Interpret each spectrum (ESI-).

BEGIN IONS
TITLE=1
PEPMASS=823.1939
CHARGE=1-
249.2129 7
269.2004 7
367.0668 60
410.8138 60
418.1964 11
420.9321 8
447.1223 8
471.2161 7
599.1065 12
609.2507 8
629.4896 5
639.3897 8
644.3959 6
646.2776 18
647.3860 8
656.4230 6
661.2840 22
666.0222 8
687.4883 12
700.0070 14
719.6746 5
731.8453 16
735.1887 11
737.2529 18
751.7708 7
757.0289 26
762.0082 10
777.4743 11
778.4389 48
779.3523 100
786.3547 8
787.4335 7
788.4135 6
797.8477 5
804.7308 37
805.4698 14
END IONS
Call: Tentative composition C36H39O22-. Much of the strong signal is not assigned to this ion. It comes off at 2483 s. Energy setting: 35.

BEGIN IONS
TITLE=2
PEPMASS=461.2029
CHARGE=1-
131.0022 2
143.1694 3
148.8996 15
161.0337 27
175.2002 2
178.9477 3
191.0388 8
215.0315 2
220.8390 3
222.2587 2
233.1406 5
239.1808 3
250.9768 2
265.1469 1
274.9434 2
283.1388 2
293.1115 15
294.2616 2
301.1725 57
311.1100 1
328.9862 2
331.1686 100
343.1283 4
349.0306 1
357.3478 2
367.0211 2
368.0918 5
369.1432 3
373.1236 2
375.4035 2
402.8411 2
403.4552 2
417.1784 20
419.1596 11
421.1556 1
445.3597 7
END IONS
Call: Tentative composition C21H33O11-. Another ion of the same compound would help confirm this. Much of the strong signal is not assigned to this ion. It comes off at 2484 s. Energy setting: 35.

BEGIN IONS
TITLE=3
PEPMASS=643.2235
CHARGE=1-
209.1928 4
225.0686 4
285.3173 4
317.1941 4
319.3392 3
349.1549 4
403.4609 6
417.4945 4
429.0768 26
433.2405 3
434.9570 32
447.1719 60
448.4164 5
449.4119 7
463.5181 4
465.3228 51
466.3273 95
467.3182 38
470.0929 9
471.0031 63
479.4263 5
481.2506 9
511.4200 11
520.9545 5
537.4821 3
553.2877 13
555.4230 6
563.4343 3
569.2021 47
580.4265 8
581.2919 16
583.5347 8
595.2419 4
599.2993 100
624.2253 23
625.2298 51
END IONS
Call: Tentative composition C29H39O16-. Much of the strong signal is not assigned to this ion. It comes off at 2492 s. Energy setting: 35.

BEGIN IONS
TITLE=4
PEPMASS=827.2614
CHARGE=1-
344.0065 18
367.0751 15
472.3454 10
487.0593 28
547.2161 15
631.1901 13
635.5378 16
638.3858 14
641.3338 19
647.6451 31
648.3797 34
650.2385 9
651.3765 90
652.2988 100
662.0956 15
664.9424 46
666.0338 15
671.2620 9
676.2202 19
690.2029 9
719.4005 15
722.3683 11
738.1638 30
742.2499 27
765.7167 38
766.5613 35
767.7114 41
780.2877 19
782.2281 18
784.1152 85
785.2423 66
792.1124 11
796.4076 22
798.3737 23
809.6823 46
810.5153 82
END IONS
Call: Tentative composition C37H47O21-. Much of the strong signal is not assigned to this ion. It comes off at 2492 s. Energy setting: 35.

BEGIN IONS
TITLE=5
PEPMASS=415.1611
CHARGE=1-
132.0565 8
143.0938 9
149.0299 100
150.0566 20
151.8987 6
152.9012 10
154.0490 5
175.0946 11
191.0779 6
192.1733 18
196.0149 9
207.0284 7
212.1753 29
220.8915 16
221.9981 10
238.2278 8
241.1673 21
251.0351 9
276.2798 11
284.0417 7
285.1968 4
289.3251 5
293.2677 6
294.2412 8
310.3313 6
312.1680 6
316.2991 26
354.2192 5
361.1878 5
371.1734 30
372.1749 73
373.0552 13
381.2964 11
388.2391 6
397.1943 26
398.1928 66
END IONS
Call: Tentative composition C19H27O10-. Much of the strong signal is not assigned to this ion. It comes off at 2493 s. Energy setting: 35.

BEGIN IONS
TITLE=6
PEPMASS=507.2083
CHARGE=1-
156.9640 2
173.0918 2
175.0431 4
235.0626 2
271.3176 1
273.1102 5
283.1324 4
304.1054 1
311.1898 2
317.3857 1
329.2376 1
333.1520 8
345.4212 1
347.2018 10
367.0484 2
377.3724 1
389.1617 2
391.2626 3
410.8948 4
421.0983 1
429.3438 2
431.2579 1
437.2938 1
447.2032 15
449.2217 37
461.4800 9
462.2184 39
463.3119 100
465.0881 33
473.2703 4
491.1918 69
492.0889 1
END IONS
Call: Tentative composition C22H35O13-. This scan alone may not settle the call. Much of the strong signal is not assigned to this ion. It comes off at 2493 s. Energy setting: 35.

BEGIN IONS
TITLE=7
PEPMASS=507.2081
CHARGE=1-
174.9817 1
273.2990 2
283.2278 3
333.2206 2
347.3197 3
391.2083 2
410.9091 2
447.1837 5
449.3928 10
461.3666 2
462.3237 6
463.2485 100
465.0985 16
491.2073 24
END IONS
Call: Tentative composition C22H35O13-. This scan alone may not settle the call. Much of the strong signal is not assigned to this ion. It comes off at 2495 s. Energy setting: 35.

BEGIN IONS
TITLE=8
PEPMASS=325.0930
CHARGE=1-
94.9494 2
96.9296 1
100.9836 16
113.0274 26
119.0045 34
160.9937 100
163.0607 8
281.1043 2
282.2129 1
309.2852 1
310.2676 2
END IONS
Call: Tentative composition C15H17O8-. This scan alone may not settle the call. Much of the strong signal is not assigned to this ion. It comes off at 2496 s. Energy setting: 35.

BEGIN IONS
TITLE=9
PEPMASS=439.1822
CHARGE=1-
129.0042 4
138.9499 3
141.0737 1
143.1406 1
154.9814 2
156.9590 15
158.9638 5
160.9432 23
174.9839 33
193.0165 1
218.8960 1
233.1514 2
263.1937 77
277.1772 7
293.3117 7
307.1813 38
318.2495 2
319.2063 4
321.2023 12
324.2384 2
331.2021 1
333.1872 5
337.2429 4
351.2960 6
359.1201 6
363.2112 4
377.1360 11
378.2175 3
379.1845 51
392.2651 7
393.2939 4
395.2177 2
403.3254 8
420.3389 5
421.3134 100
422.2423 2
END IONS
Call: Tentative composition C18H31O12-. This scan alone may not settle the call. Much of the strong signal is not assigned to this ion. It comes off at 2503 s. Energy setting: 35.

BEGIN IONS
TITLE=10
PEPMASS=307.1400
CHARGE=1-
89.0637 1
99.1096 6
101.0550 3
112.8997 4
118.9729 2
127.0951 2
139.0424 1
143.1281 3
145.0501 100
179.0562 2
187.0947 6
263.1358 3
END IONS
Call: Tentative composition C13H23O8-. (p = 0.74). It comes off at 2508 s. Energy setting: 35.
Peak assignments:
  145.0501 = C6H9O4-

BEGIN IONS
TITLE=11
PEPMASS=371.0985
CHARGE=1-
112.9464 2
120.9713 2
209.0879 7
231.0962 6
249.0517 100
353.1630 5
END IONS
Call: Tentative composition C16H19O10-. Another ion of the same compound would help confirm this. Much of the strong signal is not assigned to this ion. It comes off at 2514 s. Energy setting: 35.

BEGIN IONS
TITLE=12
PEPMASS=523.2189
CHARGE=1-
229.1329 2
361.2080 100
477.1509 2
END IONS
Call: Tentative composition C26H35O11-. This scan alone may not settle the call. It comes off at 2515 s. Energy setting: 35.

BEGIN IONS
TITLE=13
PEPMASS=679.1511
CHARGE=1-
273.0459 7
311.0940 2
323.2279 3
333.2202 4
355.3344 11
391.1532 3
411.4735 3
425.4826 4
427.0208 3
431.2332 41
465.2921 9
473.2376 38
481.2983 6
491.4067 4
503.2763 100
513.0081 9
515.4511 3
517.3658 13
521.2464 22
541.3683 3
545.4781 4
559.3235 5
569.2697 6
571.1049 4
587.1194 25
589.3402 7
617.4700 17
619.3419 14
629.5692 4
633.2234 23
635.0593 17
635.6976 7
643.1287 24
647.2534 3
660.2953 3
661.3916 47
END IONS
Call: Tentative composition C30H31O18-. Much of the strong signal is not assigned to this ion. It comes off at 2517 s. Energy setting: 35.

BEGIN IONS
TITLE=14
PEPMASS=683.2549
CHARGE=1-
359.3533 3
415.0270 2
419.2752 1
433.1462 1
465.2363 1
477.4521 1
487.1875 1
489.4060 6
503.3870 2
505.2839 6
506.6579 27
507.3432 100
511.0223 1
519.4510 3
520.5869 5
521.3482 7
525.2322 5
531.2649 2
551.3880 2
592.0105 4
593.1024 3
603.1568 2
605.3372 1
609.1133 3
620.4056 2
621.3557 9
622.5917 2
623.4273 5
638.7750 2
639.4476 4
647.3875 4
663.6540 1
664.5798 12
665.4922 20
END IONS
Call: Tentative composition C32H43O16-. Much of the strong signal is not assigned to this ion. It comes off at 2518 s. Energy setting: 35.

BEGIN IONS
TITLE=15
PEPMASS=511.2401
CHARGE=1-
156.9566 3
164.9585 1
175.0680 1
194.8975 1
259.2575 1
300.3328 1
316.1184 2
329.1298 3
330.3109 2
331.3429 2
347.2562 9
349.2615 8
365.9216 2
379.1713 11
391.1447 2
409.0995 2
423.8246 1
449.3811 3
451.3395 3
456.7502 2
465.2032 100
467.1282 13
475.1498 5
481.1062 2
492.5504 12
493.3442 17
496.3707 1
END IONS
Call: Tentative composition C22H39O13-. This scan alone may not settle the call. Much of the strong signal is not assigned to this ion. It comes off at 2520 s. Energy setting: 35.

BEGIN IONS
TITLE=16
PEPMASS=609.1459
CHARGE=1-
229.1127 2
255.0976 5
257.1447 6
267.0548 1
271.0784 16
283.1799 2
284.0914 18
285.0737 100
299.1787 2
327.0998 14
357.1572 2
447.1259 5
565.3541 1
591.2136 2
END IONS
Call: Tentative composition C27H29O16-. This scan alone may not settle the call. It comes off at 2521 s. Energy setting: 35.

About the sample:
Listed for the study as a whole: Petroselinum crispum, blank sample
Mass spectrometer: LTQ-FT (Thermo Fisher Scientific)
Sample metadata: organism: Petroselinum crispum; treatment: greenhouse grown, 15N labeled; cultivar: Paramount; tissue: shoot
Dataset: LC-MS analysis of parsley
